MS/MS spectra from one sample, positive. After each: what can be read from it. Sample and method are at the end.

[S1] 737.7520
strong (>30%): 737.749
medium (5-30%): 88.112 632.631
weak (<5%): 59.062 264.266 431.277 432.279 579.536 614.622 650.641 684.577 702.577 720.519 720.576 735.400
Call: Small ions: 88.112 C5H14N+. Formula candidates: C47H97N2O3+ (30% of fragment height). Retention 541 s.

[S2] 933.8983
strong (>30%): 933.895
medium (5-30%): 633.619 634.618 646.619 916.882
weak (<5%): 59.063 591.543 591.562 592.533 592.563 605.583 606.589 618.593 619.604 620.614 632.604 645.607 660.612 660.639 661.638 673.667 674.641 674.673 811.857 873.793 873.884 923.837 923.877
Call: Ion formula probably C59H117N2O5+. Another ion of the same compound would help confirm this. Retention 694 s.

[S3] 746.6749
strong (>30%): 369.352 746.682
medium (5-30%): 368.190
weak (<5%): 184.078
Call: Likely the lipid CE 24:4 (C51H84O2, [M+NH4]+). Confidence 0.74. Retention 673 s.
Peak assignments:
- 746.682 = C51H88NO2+ precursor
- 369.352 = C27H45+

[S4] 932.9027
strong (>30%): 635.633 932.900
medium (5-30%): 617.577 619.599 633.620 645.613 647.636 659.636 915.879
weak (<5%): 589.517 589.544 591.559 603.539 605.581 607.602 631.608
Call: Ion formula probably C60H118NO5+. Confidence 0.78. Retention 702 s.
Peak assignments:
- 932.900 = C60H118NO5+ precursor
- 915.879 = C60H115O5+
- 659.636 = C44H83O3+
- 647.636 = C43H83O3+
- 645.613 = C43H81O3+
- 635.633 = C42H83O3+
- 633.620 = C42H81O3+
- 619.599 = C41H79O3+
- 617.577 = C40H75NO3+•

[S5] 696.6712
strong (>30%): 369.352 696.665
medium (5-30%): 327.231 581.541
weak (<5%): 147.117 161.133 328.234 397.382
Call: A weak lead: CE 20:1, C47H82O2, [M+NH4]+. Confidence 0.93. Retention 681 s.
Peak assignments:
- 696.665 = C47H86NO2+ precursor
- 369.352 = C27H45+
- 327.231 = C22H31O2+

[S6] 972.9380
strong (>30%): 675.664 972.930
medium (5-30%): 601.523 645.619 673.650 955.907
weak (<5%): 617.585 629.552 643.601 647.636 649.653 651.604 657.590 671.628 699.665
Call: Neutral losses: NH3 to 955.907. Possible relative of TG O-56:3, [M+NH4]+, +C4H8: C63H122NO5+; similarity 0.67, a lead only. Retention 715 s.

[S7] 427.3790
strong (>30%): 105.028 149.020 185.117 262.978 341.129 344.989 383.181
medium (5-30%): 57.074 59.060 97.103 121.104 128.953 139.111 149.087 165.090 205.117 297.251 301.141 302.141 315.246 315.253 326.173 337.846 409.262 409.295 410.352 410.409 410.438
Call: Neutral losses: NH3 to 410.352. Small ions: 59.060 C2H7N2+. Retention 519 s.

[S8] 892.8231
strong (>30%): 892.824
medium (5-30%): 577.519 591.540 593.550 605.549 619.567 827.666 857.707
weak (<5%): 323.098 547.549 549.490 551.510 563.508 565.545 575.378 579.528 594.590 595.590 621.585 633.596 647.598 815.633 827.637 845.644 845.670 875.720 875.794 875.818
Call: Ion formula probably C56H108NO6+. What was isolated is the M+2 isotope of that ion. Retention 661 s.

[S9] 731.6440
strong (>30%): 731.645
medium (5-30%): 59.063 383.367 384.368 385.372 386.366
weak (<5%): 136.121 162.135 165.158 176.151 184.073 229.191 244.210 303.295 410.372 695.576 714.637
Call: Ion formula probably C49H83N2O2+. Another ion of the same compound would help confirm this. Confidence 0.54. Retention 638 s.
Peak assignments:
- 731.645 = C49H83N2O2+ precursor
- 386.366 = C26H46N2+•
- 385.372 = C27H47N+•
- 383.367 = C28H47+

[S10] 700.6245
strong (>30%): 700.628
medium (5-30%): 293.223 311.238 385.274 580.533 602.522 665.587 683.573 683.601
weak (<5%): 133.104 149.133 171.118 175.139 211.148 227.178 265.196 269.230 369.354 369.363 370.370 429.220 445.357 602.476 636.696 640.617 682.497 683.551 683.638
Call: Ion formula probably C45H82NO4+. Confidence 0.54. Retention 540 s.
Peak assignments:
- 700.628 = C45H82NO4+ precursor
- 683.601 = C45H79O4+
- 665.587 = C45H77O3+
- 580.533 = C36H70NO4+
- 385.274 = C25H37O3+
- 311.238 = C22H31O+
- 265.196 = C20H25+
- 227.178 = C17H23+
- 211.148 = C16H19+

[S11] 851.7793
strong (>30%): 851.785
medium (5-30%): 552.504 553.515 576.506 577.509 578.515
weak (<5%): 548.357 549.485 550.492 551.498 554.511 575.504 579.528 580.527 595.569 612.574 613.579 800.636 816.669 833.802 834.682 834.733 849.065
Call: Ion formula probably C52H103N2O6+. Another ion of the same compound would help confirm this. Confidence 0.51. Retention 628 s.
Peak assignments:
- 851.785 = C52H103N2O6+ precursor
- 613.579 = C38H77O5+
- 595.569 = C38H75O4+
- 580.527 = C36H70NO4+
- 578.515 = C36H68NO4+
- 577.509 = C36H67NO4+•
- 554.511 = C34H68NO4+
- 553.515 = C35H69O4+

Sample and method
Species: Mus musculus
Strain: C57BL/6
Time: 24 weeks of age
Material: plasma
Treatment: high-fat diet, diet reversed to control
Study: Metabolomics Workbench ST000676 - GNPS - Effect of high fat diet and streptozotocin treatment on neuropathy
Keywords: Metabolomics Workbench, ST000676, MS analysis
